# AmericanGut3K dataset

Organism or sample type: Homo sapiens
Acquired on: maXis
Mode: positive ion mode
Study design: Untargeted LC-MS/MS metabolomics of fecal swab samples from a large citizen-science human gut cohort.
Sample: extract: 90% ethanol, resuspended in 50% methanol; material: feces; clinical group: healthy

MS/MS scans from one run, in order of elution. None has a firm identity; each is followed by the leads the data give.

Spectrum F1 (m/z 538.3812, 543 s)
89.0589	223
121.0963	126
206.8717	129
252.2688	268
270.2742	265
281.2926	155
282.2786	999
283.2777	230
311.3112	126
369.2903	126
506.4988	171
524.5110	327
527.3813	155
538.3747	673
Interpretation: Small ions: 121.0963 C4H13N2O2+, 89.0589 C4H9O2+. Possible markers: 89.0589 (polyethylene glycol unit).

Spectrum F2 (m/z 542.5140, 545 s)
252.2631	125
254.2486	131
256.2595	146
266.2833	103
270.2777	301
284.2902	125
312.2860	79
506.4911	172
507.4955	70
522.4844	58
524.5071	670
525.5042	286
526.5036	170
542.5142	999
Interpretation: Composition C33H68NO4+; not identified further. A better scan would help confirm this.

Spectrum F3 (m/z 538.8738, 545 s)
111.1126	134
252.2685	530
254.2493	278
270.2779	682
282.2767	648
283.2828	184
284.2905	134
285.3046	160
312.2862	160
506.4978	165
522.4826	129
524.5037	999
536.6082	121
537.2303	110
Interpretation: No confident match or formula.
